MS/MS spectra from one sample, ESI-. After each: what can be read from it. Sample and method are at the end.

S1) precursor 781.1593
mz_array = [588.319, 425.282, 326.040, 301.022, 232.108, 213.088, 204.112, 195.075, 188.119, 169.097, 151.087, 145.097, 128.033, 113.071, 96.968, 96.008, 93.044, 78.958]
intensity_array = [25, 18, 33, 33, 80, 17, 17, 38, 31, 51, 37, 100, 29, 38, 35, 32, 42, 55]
No confident formula. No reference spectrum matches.

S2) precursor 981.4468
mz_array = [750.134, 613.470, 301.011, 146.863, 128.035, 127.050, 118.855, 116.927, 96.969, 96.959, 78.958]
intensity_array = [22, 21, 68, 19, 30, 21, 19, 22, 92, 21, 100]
No confident formula. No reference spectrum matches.

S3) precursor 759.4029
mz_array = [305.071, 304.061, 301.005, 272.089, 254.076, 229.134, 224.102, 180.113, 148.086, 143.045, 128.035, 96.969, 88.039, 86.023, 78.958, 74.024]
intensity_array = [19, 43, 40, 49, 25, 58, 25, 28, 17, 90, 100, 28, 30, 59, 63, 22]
No confident formula. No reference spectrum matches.

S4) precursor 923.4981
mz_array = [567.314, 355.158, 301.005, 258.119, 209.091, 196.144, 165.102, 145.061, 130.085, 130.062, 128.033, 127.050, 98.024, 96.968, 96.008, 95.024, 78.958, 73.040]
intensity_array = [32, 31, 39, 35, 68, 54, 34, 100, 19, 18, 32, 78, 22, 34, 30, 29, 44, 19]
No confident formula. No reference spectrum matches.

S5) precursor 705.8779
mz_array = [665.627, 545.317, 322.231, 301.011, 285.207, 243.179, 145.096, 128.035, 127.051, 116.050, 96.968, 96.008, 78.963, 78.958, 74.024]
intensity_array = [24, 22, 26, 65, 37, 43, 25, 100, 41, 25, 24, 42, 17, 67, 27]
No confident formula. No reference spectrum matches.

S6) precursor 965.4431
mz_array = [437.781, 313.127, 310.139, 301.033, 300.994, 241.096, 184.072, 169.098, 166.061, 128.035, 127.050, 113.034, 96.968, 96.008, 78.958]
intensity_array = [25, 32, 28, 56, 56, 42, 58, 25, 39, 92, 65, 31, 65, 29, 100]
No confident formula. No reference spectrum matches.

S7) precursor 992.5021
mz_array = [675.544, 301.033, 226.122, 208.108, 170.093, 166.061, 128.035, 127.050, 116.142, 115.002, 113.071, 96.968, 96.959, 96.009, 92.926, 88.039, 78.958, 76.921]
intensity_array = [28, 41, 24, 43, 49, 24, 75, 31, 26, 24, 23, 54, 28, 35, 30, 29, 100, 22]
No confident formula. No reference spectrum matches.

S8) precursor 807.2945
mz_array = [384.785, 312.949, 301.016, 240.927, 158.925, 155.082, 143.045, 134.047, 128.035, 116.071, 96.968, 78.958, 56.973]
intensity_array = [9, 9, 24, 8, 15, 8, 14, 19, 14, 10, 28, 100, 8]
No confident formula. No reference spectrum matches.

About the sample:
Species named by the depositors: Rattus norvegicus
Acquired on: Thermo Q Exactive HF-X Orbitrap
Preparation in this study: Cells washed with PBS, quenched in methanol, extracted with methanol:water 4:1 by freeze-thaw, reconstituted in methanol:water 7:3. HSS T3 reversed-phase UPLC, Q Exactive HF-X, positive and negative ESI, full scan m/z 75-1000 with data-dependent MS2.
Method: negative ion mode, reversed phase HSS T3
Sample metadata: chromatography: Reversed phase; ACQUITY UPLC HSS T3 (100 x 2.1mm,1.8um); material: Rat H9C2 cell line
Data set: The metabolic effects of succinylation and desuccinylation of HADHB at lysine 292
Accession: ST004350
